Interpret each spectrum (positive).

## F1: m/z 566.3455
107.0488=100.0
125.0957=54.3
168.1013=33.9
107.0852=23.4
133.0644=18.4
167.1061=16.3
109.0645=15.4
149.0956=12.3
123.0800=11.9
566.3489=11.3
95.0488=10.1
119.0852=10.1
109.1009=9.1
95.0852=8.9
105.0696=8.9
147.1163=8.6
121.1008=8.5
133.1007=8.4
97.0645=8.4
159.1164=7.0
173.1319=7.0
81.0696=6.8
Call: Tentative composition C34H48NO6+. Estimated probability 0.76. RT = 6.3 min

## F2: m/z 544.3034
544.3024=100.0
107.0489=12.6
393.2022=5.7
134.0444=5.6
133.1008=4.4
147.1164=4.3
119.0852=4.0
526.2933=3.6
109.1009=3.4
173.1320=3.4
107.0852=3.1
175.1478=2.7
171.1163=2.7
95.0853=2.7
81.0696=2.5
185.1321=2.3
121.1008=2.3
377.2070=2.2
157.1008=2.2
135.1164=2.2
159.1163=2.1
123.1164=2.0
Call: Losses from the precursor: H2O to 526.2933. C34H42NO5+; most likely C34H41NO5 as [M+H]+. No structure assigned. Estimated probability 0.86. RT = 6.3 min.
Possible structures for C34H41NO5 [M+H]+ (probability): Phomapyrrolidone C, CC1=CC2(C)C(=C(C)C3C4CC(C)CC(C)C4C4Oc5ccc(cc5)CC5(O)N=C(O)C6(OC56)C(=O)C2C43)C1C, p=11% | something else, p=89%

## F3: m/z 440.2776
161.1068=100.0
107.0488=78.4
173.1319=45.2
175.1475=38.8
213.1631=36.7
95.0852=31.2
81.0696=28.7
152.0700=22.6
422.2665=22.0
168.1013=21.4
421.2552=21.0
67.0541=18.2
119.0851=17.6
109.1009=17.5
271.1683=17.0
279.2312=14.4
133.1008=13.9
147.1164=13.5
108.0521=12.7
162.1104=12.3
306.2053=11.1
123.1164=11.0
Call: Losses from the precursor: H2O to 422.2665. Composition C27H38NO4+; not identified further. Estimated probability 0.99. RT = 6.3 min

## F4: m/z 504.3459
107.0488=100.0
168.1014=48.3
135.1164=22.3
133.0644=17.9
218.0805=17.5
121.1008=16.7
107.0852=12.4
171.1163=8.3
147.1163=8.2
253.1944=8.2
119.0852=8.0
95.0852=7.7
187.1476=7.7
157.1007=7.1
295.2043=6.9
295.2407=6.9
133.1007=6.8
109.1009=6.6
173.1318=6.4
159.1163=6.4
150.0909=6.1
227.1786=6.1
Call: Low-mass fragments fit 171.1163 C13H15+, 135.1164 C10H15+, 119.0852 C9H11+, 107.0852 C8H11+, 107.0488 C7H7O+. Formula candidates: C33H46NO3+ (score 0.86, explains 100%). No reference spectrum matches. RT = 6.3 min

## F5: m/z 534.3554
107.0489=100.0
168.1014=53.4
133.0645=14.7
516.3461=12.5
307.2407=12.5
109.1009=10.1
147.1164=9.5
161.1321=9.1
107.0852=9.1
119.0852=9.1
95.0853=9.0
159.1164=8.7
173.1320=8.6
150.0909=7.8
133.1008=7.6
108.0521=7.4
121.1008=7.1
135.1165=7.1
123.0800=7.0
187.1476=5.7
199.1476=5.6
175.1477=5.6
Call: Losses from the precursor: H2O to 516.3461. Formula candidates: C34H48NO4+ (score 0.89, explains 96%); C26H52N3O6S+ (score 0.09, explains 100%). Under C34H48NO4+: peaks explained: 516.3461 C34H46NO3+, 168.1014 C9H14NO2+, 133.0645 C9H9O+, 107.0489 C7H7O+. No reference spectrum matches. RT = 6.3 min

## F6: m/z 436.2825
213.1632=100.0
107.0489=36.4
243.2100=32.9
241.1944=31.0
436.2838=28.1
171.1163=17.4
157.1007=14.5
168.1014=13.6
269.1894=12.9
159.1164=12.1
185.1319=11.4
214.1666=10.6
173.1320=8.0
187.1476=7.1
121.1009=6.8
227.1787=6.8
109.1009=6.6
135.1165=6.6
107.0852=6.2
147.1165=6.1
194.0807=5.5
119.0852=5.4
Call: Low-mass fragments fit 173.1320 C13H17+, 171.1163 C13H15+, 159.1164 C12H15+, 157.1007 C12H13+, 107.0489 C7H7O+. Formula candidates: C28H38NO3+ (score 0.72, explains 96%). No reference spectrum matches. RT = 6.4 min

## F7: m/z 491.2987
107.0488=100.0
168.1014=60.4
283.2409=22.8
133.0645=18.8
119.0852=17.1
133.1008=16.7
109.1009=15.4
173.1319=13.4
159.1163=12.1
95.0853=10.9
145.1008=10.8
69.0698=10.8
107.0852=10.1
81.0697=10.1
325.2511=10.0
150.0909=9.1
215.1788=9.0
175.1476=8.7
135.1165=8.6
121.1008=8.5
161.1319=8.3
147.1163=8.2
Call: Tentative composition C28H43O7+. Estimated probability 0.83. RT = 6.4 min

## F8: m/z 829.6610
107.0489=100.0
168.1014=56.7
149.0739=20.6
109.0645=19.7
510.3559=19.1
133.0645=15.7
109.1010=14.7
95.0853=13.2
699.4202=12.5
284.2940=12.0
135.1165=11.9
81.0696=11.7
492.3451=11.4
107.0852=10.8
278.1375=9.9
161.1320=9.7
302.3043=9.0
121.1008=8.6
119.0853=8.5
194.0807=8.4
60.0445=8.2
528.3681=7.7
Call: Low-mass fragments fit 135.1165 C10H15+, 109.1010 C8H13+, 109.0645 C7H9O+, 107.0489 C7H7O+, 95.0853 C7H11+. No formula scored well. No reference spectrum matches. RT = 6.4 min

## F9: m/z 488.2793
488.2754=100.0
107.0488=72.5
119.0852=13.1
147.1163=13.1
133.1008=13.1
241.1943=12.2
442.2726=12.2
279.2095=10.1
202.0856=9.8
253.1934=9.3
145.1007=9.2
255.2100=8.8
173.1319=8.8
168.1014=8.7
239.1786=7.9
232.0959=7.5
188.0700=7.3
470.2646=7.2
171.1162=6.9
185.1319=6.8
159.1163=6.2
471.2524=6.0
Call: Main product ions: 442.2726 C30H36NO2+, 241.1943 C18H25+, 119.0852 C9H11+, 107.0488 C7H7O+. C31H38NO4+; most likely C31H37NO4 as [M+H]+. No structure assigned. Estimated probability 0.77. RT = 6.4 min

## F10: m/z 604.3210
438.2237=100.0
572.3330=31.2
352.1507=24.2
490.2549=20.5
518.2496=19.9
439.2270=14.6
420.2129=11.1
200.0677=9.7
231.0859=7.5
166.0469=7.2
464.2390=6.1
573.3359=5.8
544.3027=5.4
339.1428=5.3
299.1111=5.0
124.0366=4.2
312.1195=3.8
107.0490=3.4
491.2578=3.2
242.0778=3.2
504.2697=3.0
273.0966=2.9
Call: Formula candidates: C29H51NO10P+ (score 0.52, explains 94%); C31H46N3O9+ (score 0.37, explains 94%). If right, neutral C29H50NO10P, [M+H]+. Under C29H51NO10P+: fragment formulas: 518.2496 C24H41NO9P+, 490.2549 C23H41NO8P+, 438.2237 C19H37NO8P+, 420.2129 C19H35NO7P+, 352.1507 C14H27NO7P+, 200.0677 C5H15NO5P+. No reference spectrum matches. RT = 6.4 min

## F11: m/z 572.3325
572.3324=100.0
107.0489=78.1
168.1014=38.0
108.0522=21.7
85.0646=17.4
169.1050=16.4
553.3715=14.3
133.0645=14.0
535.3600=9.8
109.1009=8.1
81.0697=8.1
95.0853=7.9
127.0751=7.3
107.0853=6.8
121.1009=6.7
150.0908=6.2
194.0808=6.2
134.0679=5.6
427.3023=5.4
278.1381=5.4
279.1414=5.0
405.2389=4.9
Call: Low-mass fragments fit 109.1009 C8H13+, 107.0489 C7H7O+, 95.0853 C7H11+, 85.0646 C5H9O+, 81.0697 C6H9+. No formula scored well. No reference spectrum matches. RT = 6.4 min

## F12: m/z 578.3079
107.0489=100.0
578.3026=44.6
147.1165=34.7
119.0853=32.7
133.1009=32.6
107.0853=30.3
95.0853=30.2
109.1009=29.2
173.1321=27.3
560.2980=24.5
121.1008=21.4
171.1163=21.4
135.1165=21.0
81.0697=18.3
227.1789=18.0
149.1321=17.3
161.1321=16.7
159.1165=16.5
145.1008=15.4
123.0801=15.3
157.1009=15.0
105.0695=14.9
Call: Losses from the precursor: H2O to 560.2980. Low-mass fragments fit 119.0853 C9H11+, 109.1009 C8H13+, 107.0853 C8H11+, 107.0489 C7H7O+, 95.0853 C7H11+. Formula candidates: C27H49NO10P+ (score 0.68, explains 100%); C34H44NO7+ (score 0.27, explains 100%). If right, neutral C27H48NO10P, [M+H]+. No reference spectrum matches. RT = 6.4 min

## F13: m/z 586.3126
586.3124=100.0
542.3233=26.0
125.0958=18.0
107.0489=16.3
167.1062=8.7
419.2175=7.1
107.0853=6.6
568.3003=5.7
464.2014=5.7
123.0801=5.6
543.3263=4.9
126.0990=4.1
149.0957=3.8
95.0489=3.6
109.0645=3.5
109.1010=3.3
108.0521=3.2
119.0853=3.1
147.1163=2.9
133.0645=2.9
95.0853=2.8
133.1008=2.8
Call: Losses from the precursor: CO2 to 542.3233. Low-mass fragments fit 149.0957 C10H13O+, 125.0958 C8H13O+, 123.0801 C8H11O+, 107.0853 C8H11+, 107.0489 C7H7O+. Formula candidates: C29H49NO9P+ (score 0.83, explains 88%). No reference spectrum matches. RT = 6.4 min

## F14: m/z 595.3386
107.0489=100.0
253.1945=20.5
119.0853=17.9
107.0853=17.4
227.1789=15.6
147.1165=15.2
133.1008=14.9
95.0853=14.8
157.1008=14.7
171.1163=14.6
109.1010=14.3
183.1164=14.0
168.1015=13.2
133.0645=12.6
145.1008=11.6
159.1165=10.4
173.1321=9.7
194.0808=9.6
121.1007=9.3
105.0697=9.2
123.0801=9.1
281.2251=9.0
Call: Low-mass fragments fit 157.1008 C12H13+, 119.0853 C9H11+, 107.0853 C8H11+, 107.0489 C7H7O+, 95.0853 C7H11+. No formula scored well. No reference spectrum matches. RT = 6.6 min

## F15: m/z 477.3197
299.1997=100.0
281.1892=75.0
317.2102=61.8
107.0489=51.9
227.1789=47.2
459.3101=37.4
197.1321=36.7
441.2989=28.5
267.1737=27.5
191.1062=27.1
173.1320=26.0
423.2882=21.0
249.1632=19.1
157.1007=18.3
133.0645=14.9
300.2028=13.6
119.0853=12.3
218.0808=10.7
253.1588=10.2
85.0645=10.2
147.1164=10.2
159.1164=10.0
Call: Losses from the precursor: H2O to 459.3101, 2 H2O to 441.2989, 3 H2O to 423.2882. Assigned ions: 459.3101 C28H43O5+, 317.2102 C20H29O3+, 299.1997 C20H27O2+, 227.1789 C17H23+, 197.1321 C15H17+, 107.0489 C7H7O+. C28H45O6+; most likely C28H44O6 as [M+H]+. No structure assigned. Class: Steroids and steroid derivatives. Estimated probability 0.85. RT = 6.6 min

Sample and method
Organism: Alternaria
MS platform: Q Exactive
Method: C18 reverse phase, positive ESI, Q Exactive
Time: 3 weeks
Material: fungal culture extract
Extract: ethyl acetate
Project: Chemical and Genetic Fungal Diversity
